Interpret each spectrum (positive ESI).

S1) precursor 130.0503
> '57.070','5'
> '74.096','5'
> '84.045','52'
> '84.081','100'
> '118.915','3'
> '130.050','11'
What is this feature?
Ion formula C5H8NO3+; adduct and structure open. Possibly formed in the source. The spectrum may be mixed. Elutes at 6.2 min. Collision energy 40.

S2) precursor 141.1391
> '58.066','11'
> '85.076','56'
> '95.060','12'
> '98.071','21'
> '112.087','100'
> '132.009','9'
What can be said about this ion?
Ion formula probably C8H17N2+. The spectrum may be mixed. Elutes at 6.3 min. Collision energy 40.

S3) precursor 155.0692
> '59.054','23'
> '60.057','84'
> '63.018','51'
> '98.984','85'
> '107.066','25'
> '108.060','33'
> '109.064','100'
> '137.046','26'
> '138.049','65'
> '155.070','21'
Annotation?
Neutral losses: CH2O2 to 109.064. No confident formula. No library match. The spectrum may be mixed. Elutes at 6.7 min. Collision energy 40.

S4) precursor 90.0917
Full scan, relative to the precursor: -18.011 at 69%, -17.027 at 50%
> '53.089','6'
> '61.123','5'
> '72.081','100' "C4H10N+"
> '90.092','60' "C4H12NO+ (precursor)"
Which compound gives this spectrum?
[M+H]+ of C4H11NO, probably Dimethylethanolamine, CN(C)CCO. This scan alone may not settle the call. (p = 0.72). Elutes at 6.1 min. Collision energy 40.
Candidates for C4H11NO [M+H]+, with the chance of each: Dimethylethanolamine, CN(C)CCO: 0.72; something else: 0.28

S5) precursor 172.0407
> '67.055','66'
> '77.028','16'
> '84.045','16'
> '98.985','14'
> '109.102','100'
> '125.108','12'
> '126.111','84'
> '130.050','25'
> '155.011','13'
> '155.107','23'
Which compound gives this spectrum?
Ion formula C5H11NNaO2S+; adduct and structure open. This ion alone may not settle the call. The spectrum may be mixed. Elutes at 6.7 min. Collision energy 40.

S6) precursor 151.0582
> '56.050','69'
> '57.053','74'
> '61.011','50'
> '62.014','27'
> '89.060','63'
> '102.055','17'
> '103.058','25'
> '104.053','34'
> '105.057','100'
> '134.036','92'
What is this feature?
By mass alone: 56.050 C3H6N+. No confident formula. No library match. The spectrum may be mixed. Elutes at 6.8 min. Collision energy 40.

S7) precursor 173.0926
> '55.055','18' "C4H7+"
> '70.065','100' "C4H8N+"
> '83.049','28' "C5H7O+"
> '86.097','19' "C5H12N+"
> '101.060','25' "C5H9O2+"
> '111.044','47' "C6H7O2+"
> '127.075','8'
> '130.159','9'
> '155.071','28'
> '173.093','9' "C7H13N2O3+ (precursor)"
What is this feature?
C7H13N2O3+; most likely C7H12N2O3 as [M+H]+. No structure assigned. Class: Carboxylic acids and derivatives. (p = 0.85) The spectrum may be mixed. Elutes at 6.7 min. Collision energy 40.

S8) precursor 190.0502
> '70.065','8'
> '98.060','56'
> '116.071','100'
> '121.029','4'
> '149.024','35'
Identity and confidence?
Ion formula probably C10H8NO3+. The spectrum may be mixed. Elutes at 6.7 min. Collision energy 40.

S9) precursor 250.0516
> '60.081','7' "C3H10N+"
> '72.081','28' "C4H10N+"
> '85.029','29' "C4H5O2+"
> '86.032','13'
> '87.033','14'
> '160.967','32' "C3H6KO3S+"
> '161.096','7'
> '162.100','10'
> '232.076','8'
> '250.051','100' "C7H17KNO4S+ (precursor)"
Which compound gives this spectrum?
Ion formula probably C7H17KNO4S+. This ion alone may not settle the call. (p = 0.78). Elutes at 6.6 min. Collision energy 40.

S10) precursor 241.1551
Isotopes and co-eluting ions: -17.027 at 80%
> '58.066','6' "C3H8N+"
> '70.065','1' "C4H8N+"
> '84.081','4' "C5H10N+"
> '125.108','12' "C7H13N2+"
> '126.092','2' "C7H12NO+"
> '128.107','2' "C7H14NO+"
> '171.113','17' "C8H15N2O2+"
> '172.097','1' "C8H14NO3+"
> '196.097','2' "C10H14NO3+"
> '241.155','100' "C12H21N2O3+ (precursor)"
What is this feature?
Ion formula probably C12H21N2O3+. (p = 0.78). Elutes at 6.2 min. Collision energy 40.

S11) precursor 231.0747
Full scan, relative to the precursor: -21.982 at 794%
> '70.065','13' "C4H8N+"
> '96.006','67' "C2H3NNaO2+"
> '130.996','8'
> '158.058','24' "C8H9NNaO+"
> '214.048','66' "C10H9NNaO3+"
> '231.075','100' "C10H12N2NaO3+ (precursor)"
Annotation?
[M+Na]+ of C10H12N2O3, probably Kynurenine, Nc1ccccc1C(=O)CC(N)C(=O)O. Class: Organooxygen compounds. (p = 0.86). Elutes at 6.4 min. Collision energy 40.
Candidates for C10H12N2O3 [M+Na]+, with the chance of each: Kynurenine, Nc1ccccc1C(=O)CC(N)C(=O)O: 0.86; something else: 0.14

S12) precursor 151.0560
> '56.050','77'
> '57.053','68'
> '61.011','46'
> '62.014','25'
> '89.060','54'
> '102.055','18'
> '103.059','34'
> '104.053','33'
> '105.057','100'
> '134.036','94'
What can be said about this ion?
No confident formula. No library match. The spectrum may be mixed. Elutes at 6.7 min. Collision energy 40.

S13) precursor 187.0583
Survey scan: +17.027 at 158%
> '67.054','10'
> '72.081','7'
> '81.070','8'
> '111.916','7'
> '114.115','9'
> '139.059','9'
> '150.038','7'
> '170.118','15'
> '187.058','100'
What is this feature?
Ion formula C6H12NaO5+; adduct and structure open. This ion alone may not settle the call. Elutes at 6.5 min. Collision energy 40.

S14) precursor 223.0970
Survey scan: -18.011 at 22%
> '58.066','6'
> '93.070','7' "C7H9+"
> '121.029','5' "C7H5O2+"
> '121.065','4'
> '139.059','4'
> '141.147','5'
> '149.024','100' "C8H5O3+"
> '159.063','7'
> '165.055','7' "C9H9O3+"
> '177.055','23' "C10H9O3+"
Annotation?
Tentatively Diethyl phthalate, CCOC(=O)c1ccccc1C(=O)OCC or a related isomer (C12H14O4, [M+H]+). (p = 0.59). Elutes at 6.8 min. Collision energy 40.
Candidates for C12H14O4 [M+H]+, with the chance of each: Diethyl phthalate, CCOC(=O)c1ccccc1C(=O)OCC: 0.35; something else: 0.65

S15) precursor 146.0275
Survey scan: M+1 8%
> '61.011','62' "C2H5S+"
> '75.027','65' "C3H7S+"
> '100.022','17' "C4H6NS+"
> '117.096','15'
> '118.065','88'
> '143.187','16'
> '146.027','100' "C5H8NO2S+ (precursor)"
What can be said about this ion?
C5H8NO2S+; most likely C5H7NO2S as [M+H]+. No structure assigned. This scan alone may not settle the call. (p = 0.71). Elutes at 6.8 min. Collision energy 40.

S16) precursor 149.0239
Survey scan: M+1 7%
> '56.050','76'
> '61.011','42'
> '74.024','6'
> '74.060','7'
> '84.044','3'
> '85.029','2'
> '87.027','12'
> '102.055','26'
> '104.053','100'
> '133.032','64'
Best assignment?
Ion formula probably C8H5O3+. Possibly formed in the source. Some main peaks are unassigned, so the spectrum may be mixed. Elutes at 6.6 min. Collision energy 40.

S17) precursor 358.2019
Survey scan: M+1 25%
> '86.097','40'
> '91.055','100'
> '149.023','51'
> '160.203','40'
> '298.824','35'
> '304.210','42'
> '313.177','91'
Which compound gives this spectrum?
Ion formula probably C21H28NO4+. Elutes at 6.6 min. Collision energy 40.

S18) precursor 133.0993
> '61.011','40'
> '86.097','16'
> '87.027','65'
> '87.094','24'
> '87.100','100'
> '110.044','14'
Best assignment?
No confident formula. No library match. The spectrum may be mixed. Elutes at 6.4 min. Collision energy 40.

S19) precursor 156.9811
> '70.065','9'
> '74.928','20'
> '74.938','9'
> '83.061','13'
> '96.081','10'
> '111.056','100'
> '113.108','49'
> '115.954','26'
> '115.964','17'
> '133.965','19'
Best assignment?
No confident formula. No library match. The spectrum may be mixed. Elutes at 6.5 min. Collision energy 40.

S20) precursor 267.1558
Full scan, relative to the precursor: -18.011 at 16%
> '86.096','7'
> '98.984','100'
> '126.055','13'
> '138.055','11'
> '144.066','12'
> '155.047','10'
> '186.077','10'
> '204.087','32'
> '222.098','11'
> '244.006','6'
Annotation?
Neutral losses: C2H7N to 222.098. By mass alone: 86.096 C5H12N+. No confident formula. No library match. Elutes at 6.6 min. Collision energy 40.

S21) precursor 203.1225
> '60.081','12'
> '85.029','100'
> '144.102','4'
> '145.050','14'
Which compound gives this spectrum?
Ion formula probably C8H16N3O3+. What was isolated is the M+1 isotope of that ion. (p = 0.86). Elutes at 6.3 min. Collision energy 40.

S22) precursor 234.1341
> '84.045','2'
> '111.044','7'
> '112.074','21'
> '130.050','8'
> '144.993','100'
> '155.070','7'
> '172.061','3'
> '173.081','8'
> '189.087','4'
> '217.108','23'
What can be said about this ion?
Ion formula C10H20NO5+; adduct and structure open. The spectrum may be mixed. Elutes at 6.5 min. Collision energy 40.

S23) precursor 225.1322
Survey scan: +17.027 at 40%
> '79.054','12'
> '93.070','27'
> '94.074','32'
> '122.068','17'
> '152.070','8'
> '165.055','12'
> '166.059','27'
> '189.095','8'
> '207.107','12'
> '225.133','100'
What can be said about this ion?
Ion formula C12H18NO3+; adduct and structure open. What was isolated is the M+1 isotope of that ion. Elutes at 6.7 min. Collision energy 40.

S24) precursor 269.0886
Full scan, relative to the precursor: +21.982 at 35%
> '137.046','100' "C5H5N4O+"
What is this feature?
C10H13N4O5+; most likely C10H12N4O5 as [M+H]+. No structure assigned. (p = 0.75). Elutes at 6.4 min. Collision energy 40.
Candidates for C10H12N4O5 [M+H]+, with the chance of each: Inosine, O=c1nc[nH]c2c1ncn2C1OC(CO)C(O)C1O: 0.36; Allopurinol riboside, OCC1OC(n2ncc3c(O)ncnc32)C(O)C1O: 0.09; something else: 0.55

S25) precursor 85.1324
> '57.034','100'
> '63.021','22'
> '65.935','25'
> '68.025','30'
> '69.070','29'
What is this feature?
No confident formula. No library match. Elutes at 6.3 min. Collision energy 40.

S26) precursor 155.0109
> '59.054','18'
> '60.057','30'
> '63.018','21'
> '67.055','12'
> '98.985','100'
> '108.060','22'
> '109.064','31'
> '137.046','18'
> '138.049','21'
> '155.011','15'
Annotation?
Ion formula probably C3H8O5P+. This scan alone may not settle the call. The spectrum may be mixed. Elutes at 6.8 min. Collision energy 40.

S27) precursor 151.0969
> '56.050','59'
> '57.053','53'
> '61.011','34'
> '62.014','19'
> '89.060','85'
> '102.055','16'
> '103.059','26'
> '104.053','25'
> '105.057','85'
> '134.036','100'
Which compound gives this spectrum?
Ion formula C6H15O4+; adduct and structure open. Some main peaks are unassigned, so the spectrum may be mixed. The spectrum may be mixed. Elutes at 6.8 min. Collision energy 40.

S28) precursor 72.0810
> '55.055','5' "C4H7+"
> '56.050','2' "C3H6N+"
> '57.058','2'
> '70.065','6'
> '72.081','100' "C4H10N+ (precursor)"
Identity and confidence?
Ion formula C4H10N+; adduct and structure open. (p = 1.00). Elutes at 6.2 min. Collision energy 40.

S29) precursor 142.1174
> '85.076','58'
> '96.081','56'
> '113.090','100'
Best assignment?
Ion formula C6H13N4+; adduct and structure open. What was isolated is the M+1 isotope of that ion. Elutes at 6.1 min. Collision energy 40.

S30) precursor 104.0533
> '58.065','100' "C3H8N+"
What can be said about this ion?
C4H10NS+; most likely C4H9NS as [M+H]+. No structure assigned. This scan alone may not settle the call. (p = 0.90) The spectrum may be mixed. Elutes at 6.8 min. Collision energy 40.
Candidates for C4H9NS [M+H]+, with the chance of each: CSCCC=N (in silico): 0.13; 1-(methylsulfanylmethyl)aziridine, CSCN1CC1: 0.07; N-(methylsulfanylmethyl)ethenamine, C=CNCSC: 0.06; something else: 0.74

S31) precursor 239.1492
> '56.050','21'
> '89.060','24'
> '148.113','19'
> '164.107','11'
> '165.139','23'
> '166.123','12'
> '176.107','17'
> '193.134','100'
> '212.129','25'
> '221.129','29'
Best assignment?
By mass alone: 166.123 C10H16NO+, 165.139 C10H17N2+, 164.107 C10H14NO+, 89.060 C4H9O2+, 56.050 C3H6N+. Often a marker: 89.060 (polyethylene glycol unit); isomers are possible. No confident formula. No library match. The spectrum may be mixed. Elutes at 6.8 min. Collision energy 40.

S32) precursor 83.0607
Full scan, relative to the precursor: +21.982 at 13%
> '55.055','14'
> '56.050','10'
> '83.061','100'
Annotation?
Ion formula C4H7N2+; adduct and structure open. Possibly formed in the source. Elutes at 6.2 min. Collision energy 40.

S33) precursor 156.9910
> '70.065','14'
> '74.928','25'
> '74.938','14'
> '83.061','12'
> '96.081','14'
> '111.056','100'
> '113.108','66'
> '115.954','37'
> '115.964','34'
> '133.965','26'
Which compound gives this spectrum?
Reads as inorganic or metal-containing ion. (p = 0.80) The spectrum may be mixed. Elutes at 6.3 min. Collision energy 40.

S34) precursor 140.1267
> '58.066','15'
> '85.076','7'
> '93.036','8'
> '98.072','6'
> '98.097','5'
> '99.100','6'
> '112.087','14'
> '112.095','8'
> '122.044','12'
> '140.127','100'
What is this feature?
Ion formula C8H15N2+; adduct and structure open. What was isolated is the M+1 isotope of that ion. The spectrum may be mixed. Elutes at 6.7 min. Collision energy 40.

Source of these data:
Mass spectrometer: Thermo Q Exactive HF-X Orbitrap
Run type: pooled QC
Method: positive ion data-dependent MS/MS
Sample: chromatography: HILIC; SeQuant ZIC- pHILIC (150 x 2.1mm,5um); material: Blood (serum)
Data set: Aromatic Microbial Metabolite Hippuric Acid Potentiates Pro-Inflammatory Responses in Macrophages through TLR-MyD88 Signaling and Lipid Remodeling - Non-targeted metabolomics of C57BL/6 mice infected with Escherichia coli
